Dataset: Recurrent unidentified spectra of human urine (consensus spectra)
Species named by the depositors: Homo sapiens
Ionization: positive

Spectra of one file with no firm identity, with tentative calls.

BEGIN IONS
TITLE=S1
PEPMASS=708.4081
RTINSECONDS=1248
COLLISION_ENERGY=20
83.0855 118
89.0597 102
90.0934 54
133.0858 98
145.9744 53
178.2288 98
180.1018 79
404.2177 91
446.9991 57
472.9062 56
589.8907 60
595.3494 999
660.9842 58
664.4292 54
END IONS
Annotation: Fragments with one fitting formula: 133.0858 C6H13O3+, 89.0597 C4H9O2+, 83.0855 C6H11+. Formula: undetermined. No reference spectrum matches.

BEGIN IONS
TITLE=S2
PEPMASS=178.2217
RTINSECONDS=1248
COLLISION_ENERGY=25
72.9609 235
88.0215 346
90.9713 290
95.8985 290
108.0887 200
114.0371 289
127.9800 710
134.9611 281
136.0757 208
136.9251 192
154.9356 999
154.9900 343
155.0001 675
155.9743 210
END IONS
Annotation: Formula: undetermined. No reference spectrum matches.

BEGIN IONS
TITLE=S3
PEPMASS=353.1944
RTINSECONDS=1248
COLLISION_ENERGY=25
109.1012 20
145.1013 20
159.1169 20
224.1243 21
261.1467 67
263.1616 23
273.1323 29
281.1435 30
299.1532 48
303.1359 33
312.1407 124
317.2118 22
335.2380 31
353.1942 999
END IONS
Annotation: Fragments with one fitting formula: 159.1169 C12H15+, 145.1013 C11H13+, 109.1012 C8H13+. Formula: undetermined. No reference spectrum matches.

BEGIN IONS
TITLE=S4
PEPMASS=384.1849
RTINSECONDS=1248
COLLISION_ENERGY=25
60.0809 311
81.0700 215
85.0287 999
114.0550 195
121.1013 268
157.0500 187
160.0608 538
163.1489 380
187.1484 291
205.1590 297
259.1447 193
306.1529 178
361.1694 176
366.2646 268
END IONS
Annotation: Fragments with one fitting formula: 160.0608 C6H10NO4+, 157.0500 C7H9O4+, 121.1013 C9H13+, 114.0550 C5H8NO2+, 85.0287 C4H5O2+, 81.0700 C6H9+, 60.0809 C3H10N+. Formula: undetermined. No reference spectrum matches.

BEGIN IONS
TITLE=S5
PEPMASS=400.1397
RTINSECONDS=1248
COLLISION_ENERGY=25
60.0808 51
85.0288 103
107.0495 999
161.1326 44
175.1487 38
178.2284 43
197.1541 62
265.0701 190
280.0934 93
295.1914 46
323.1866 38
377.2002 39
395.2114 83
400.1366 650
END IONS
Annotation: Fragments with one fitting formula: 107.0495 C7H7O+, 85.0288 C4H5O2+, 60.0808 C3H10N+. Formula: undetermined. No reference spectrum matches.

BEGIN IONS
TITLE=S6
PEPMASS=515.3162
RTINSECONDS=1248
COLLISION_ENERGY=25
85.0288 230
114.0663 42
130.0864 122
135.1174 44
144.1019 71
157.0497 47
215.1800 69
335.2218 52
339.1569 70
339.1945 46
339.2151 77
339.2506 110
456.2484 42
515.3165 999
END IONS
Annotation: Fragments with one fitting formula: 157.0497 C7H9O4+, 144.1019 C7H14NO2+, 135.1174 C10H15+, 130.0864 C6H12NO2+, 114.0663 C4H8N3O+, 85.0288 C4H5O2+. Formula: undetermined. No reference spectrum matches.

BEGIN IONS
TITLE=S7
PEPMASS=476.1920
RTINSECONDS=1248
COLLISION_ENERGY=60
69.0700 374 C5H9+
85.0285 75 C4H5O2+
86.0966 157 C5H12N+
103.0542 73 C8H7+
112.0759 367 C6H10NO+
131.0493 144 C9H7O+
141.0700 606 C11H9+
164.1069 106 C10H14NO+
169.0649 999 C12H9O+
187.0753 154 C12H11O2+
197.0598 226 C13H9O2+
215.0704 174 C13H11O3+
282.1454 103
300.1569 92
END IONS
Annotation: Ion C24H30NO9+, likely [M+H]+ of C24H29NO9; structure open.

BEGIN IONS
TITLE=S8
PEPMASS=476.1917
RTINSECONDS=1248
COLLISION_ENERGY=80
56.9648 168
69.0700 264 C5H9+
79.0542 114 C6H7+
91.0543 185 C7H7+
93.0696 95 C7H9+
95.0492 102 C6H7O+
103.0541 143 C8H7+
105.0697 94 C8H9+
115.0540 164 C9H7+
131.0487 102 C9H7O+
131.9979 143
141.0700 999 C11H9+
141.9821 149
169.0649 428 C12H9O+
END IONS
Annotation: Ion formula probably C24H30NO9+. This scan alone may not settle the call.

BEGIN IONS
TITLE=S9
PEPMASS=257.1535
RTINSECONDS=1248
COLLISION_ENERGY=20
69.0701 142 C5H9+
81.0701 126 C6H9+
85.0286 999 C4H5O2+
86.0319 365
87.0326 236
88.0395 210
95.0858 173 C7H11+
119.0855 80 C9H11+
161.1325 82 C12H17+
162.1126 257
211.0256 82
211.1479 77 C16H19+
239.1796 124
257.1526 577 C17H21O2+ precursor
END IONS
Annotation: Ion formula probably C17H21O2+.

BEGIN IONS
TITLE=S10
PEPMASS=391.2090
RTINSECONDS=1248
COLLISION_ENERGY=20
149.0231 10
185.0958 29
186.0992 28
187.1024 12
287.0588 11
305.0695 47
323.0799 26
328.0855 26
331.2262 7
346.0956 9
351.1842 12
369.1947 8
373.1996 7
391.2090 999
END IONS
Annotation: Ion formula probably C20H32NaO6+. This scan alone may not settle the call.

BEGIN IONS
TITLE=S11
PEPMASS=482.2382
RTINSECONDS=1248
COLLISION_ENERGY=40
86.0965 327 C5H12N+
279.1263 91
280.1305 119 C15H20O5+•
287.1023 194
297.1377 71
298.1407 96
306.1757 77
306.2060 999 C18H28NO3+
324.1203 82
329.1125 89
334.7661 65
347.9829 64
436.2207 65
459.2056 63
END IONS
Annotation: Ion formula probably C24H36NO9+.

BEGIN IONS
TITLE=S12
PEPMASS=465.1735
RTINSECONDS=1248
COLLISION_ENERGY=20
168.1019 34
289.1041 29
289.1411 999 C15H22NaO4+
465.1735 73 C21H30NaO10+ precursor
END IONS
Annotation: Ion C21H30NaO10+, likely [M+Na]+ of C21H30O10; structure open.

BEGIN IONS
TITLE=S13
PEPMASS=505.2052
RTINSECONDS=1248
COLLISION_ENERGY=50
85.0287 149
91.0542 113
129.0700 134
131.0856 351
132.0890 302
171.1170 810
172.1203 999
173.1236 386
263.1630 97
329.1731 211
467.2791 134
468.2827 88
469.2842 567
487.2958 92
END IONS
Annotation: Ion formula probably C24H34NaO10+. This scan alone may not settle the call. Some main peaks are unassigned, so the spectrum may be mixed.

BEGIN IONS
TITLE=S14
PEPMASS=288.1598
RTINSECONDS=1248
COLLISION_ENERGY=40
55.0545 134 C4H7+
56.9649 110
70.0654 126 C4H8N+
72.0811 123 C4H10N+
85.0285 108 C4H5O2+
98.0603 999 C5H8NO+
123.0443 764 C7H7O2+
150.0916 165 C9H12NO+
165.1151 209 C10H15NO+•
185.0964 353 C13H13O+
203.0705 136 C12H11O3+
217.0902 115
265.1118 170
288.1599 123 C17H22NO3+ precursor
END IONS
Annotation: Ion C17H22NO3+, likely [M+H]+ of C17H21NO3; structure open.
Ranked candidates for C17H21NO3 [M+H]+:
O=C(C=CC=CCCc1ccc(O)c(O)c1)N1CCCC1 (in silico) (0.18)
other (0.82)

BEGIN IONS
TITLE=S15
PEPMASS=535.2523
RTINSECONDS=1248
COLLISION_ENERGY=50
81.0699 39
83.8766 41
121.1011 49 C9H13+
145.1602 49
225.7745 46
239.0569 78
248.7371 39
350.8881 46
359.2193 999 C20H32NaO4+
388.3731 42
392.0338 48
496.4010 40
496.4385 33
529.0198 45
END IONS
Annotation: Ion formula probably C26H40NaO10+.

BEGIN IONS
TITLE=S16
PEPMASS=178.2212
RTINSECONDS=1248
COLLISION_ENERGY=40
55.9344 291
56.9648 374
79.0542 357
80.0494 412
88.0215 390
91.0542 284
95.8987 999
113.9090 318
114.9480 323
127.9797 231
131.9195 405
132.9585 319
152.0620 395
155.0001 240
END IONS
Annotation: Formula: undetermined. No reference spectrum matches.

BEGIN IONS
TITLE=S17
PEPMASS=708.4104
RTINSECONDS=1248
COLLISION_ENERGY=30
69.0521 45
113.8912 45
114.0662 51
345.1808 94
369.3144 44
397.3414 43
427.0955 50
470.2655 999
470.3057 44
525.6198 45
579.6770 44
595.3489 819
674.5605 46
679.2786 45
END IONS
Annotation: Fragments with one fitting formula: 114.0662 C4H8N3O+. Ranked ion formulas (unconfirmed): C33H62N3O11S+ 0.17. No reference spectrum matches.

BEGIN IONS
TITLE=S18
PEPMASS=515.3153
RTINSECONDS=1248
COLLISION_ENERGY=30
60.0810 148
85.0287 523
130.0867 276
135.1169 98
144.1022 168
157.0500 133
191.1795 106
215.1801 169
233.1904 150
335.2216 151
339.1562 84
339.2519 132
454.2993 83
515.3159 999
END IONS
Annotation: Ranked ion formulas (unconfirmed): C26H47N2O6S+ 0.79. Under C26H47N2O6S+: fragment formulas: 454.2993 C25H44NO4S+, 339.1562 C16H23N2O6+, 335.2216 C20H31O4+, 233.1904 C16H25O+, 215.1801 C16H23+, 191.1795 C14H23+, 157.0500 C7H9O4+, 144.1022 C7H14NO2+, 135.1169 C10H15+, 130.0867 C6H12NO2+, 85.0287 C4H5O2+, 60.0810 C3H10N+. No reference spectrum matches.

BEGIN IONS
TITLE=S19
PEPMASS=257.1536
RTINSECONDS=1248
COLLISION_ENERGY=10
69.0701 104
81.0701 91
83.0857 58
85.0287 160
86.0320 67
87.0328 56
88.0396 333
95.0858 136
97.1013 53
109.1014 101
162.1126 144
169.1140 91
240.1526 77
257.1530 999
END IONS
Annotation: Fragments with one fitting formula: 109.1014 C8H13+, 97.1013 C7H13+, 95.0858 C7H11+, 85.0287 C4H5O2+, 83.0857 C6H11+, 81.0701 C6H9+, 69.0701 C5H9+. Formula: undetermined. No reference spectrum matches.

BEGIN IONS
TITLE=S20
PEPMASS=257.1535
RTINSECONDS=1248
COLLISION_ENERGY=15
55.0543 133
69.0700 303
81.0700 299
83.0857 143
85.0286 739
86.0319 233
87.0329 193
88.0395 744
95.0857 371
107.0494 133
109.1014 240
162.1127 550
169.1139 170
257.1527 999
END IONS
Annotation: Fragments with one fitting formula: 109.1014 C8H13+, 107.0494 C7H7O+, 95.0857 C7H11+, 85.0286 C4H5O2+, 83.0857 C6H11+, 81.0700 C6H9+, 69.0700 C5H9+, 55.0543 C4H7+. Formula: undetermined. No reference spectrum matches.

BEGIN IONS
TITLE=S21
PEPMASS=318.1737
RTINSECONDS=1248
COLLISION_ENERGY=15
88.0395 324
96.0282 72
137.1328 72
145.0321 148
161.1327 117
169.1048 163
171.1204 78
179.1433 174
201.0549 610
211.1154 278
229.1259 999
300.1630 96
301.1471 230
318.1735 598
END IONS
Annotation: Mass differences fit NH3 to 301.1471. Fragments with one fitting formula: 161.1327 C12H17+, 137.1328 C10H17+, 88.0395 C3H6NO2+. Formula: undetermined. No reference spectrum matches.

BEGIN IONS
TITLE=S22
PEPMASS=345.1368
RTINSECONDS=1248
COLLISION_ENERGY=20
201.0468 999 C13H10Cl+
END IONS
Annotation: [M+H]+ of C19H21ClN2O2; best candidate, uncertain: De(carboxymethoxy) cetirizine acetic acid, O=C(O)CN1CCN(C(c2ccccc2)c2ccc(Cl)cc2)CC1.
Ranked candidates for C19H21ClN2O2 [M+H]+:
De(carboxymethoxy) cetirizine acetic acid, O=C(O)CN1CCN(C(c2ccccc2)c2ccc(Cl)cc2)CC1 (0.60)
other (0.40)

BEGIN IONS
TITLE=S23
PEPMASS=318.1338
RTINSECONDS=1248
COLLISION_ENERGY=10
88.0395 24
100.0759 20
201.0548 820 C12H9O3+
229.1259 85
277.0863 19
301.1469 49
318.1338 999 C17H20NO5+ precursor
END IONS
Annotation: Ion formula probably C17H20NO5+.

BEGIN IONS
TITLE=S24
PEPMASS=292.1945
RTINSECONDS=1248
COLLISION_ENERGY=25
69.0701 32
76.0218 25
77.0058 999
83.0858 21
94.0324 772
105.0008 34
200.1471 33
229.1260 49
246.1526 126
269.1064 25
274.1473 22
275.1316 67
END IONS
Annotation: Mass differences fit C2H6O to 246.1526. Ranked ion formulas (unconfirmed): C14H30NO3S+ 0.80. If right, neutral C14H29NO3S, [M+H]+. Under C14H30NO3S+: peaks explained: 246.1526 C12H24NO2S+, 229.1260 C12H21O2S+, 94.0324 C2H8NOS+, 77.0058 C2H5OS+. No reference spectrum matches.

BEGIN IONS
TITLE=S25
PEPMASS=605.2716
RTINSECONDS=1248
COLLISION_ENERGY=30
178.0775 147 C14H10+•
179.0854 287 C14H11+
192.0806 772 C14H10N+
193.0646 223 C14H9O+
195.1490 470 C11H19N2O+
207.0915 541 C14H11N2+
210.0911 143 C14H12NO+
225.1021 175 C14H13N2O+
235.0976 149
249.1020 220 C16H13N2O+
261.1020 999 C17H13N2O+
365.1130 404 C20H17N2O5+
383.1236 478 C20H19N2O6+
386.2225 925 C25H28N3O+
END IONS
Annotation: [M+H]+ of C31H36N6O7; best candidate, uncertain: CCCCC1=NC2(CCCC2)C(=O)N1Cc1ccc(-c2ccccc2-c2nnn(C3OC(C(=O)O)C(O)C(O)C3O)n2)cc1. Likely class: Benzene and substituted derivatives.
Ranked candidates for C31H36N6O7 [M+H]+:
CCCCC1=NC2(CCCC2)C(=O)N1Cc1ccc(-c2ccccc2-c2nnn(C3OC(C(=O)O)C(O)C(O)C3O)n2)cc1 (0.54)
CCCCC1=NC2(CCCC2)C(=O)N1Cc1ccc(-c2ccccc2-c2nnnn2C2OC(C(=O)O)C(O)C(O)C2O)cc1 (0.07)
other (0.39)

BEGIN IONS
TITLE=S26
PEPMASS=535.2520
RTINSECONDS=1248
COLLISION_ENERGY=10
359.1843 22 C19H28NaO5+
359.2199 76 C20H32NaO4+
535.2519 999 C26H40NaO10+ precursor
END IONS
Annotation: Ion formula C26H40NaO10+; adduct and structure open.

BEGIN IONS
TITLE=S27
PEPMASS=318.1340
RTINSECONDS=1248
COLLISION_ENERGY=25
69.0701 43 C5H9+
81.0701 42 C6H9+
88.0396 106 C3H6NO2+
95.0857 69 C7H11+
127.0215 41
137.1328 55
145.0320 35
161.1327 78 C12H17+
169.1048 158
171.1204 33
179.1434 45
201.0549 999 C12H9O3+
211.1154 43
229.1260 86
END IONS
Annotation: Ion formula probably C17H20NO5+.

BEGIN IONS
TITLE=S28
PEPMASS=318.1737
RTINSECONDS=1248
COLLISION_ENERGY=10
88.0396 107 C3H6NO2+
96.0282 42
145.0319 30 C6H9O2S+
179.1436 42 C12H19O+
201.0549 639
211.1153 64 C12H19OS+
229.1259 398 C12H21O2S+
231.1417 31 C12H23O2S+
277.0867 42
295.1212 50
300.1633 47 C15H26NO3S+
300.2041 20
301.1471 183 C15H25O4S+
318.1734 999 C15H28NO4S+ precursor
END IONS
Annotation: Ion C15H28NO4S+, likely [M+H]+ of C15H27NO4S; structure open. Likely class: Carboxylic acids and derivatives. This scan alone may not settle the call.

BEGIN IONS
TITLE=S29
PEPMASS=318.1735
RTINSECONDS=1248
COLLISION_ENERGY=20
88.0396 516 C3H6NO2+
95.0858 174 C7H11+
127.0215 149 C6H7OS+
137.1327 174 C10H17+
145.0320 236 C6H9O2S+
161.1327 321 C12H17+
169.1048 533 C10H17S+
171.1205 153 C10H19S+
179.1433 272 C12H19O+
201.0549 469
211.1154 397 C12H19OS+
229.1260 999 C12H21O2S+
295.0898 141
318.1736 191 C15H28NO4S+ precursor
END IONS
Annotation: Ion C15H28NO4S+, likely [M+H]+ of C15H27NO4S; structure open. Likely class: Carboxylic acids and derivatives.
Ranked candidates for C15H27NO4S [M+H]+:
CCCCCCC=CCC(CC(=O)O)SCC(N)C(=O)O (in silico) (0.05)
CCCCCCCC1CC(SCC(N)C(=O)O)CC(=O)O1 (in silico) (0.05)
other (0.90)
